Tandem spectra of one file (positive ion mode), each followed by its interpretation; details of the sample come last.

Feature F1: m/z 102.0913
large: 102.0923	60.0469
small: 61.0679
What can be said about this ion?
Ion formula probably C5H12NO+. Retention time: 934 s.

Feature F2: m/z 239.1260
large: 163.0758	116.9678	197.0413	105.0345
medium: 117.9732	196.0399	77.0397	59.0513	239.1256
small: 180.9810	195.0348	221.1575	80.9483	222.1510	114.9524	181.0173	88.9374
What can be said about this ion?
C13H19O4+; most likely C13H18O4 as [M+H]+. No structure assigned. Retention time: 900 s.

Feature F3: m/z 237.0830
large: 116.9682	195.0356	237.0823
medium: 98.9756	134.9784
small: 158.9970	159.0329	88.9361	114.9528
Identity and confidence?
Probably not a sample metabolite as such: calcium adduct ion, CaC8H21O3S+. Confidence 0.93. Retention time: 1114 s.

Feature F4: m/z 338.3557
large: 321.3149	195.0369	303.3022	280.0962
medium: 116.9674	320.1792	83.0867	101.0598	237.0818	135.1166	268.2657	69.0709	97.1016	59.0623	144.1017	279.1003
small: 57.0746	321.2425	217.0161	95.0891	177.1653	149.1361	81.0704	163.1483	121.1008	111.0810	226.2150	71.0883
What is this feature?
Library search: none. No confident formula. Small ions: 135.1166 C10H15+, 121.1008 C9H13+, 111.0810 C7H11O+, 97.1016 C7H13+, 81.0704 C6H9+, 69.0709 C5H9+. Retention time: 920 s.

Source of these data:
Source: Homo sapiens
Sample: material: serum; method: positive mode; time: baseline; clinical group: stopped therapy within 6 months due to arthralgia; treatment: before aromatase inhibitor therapy
Title: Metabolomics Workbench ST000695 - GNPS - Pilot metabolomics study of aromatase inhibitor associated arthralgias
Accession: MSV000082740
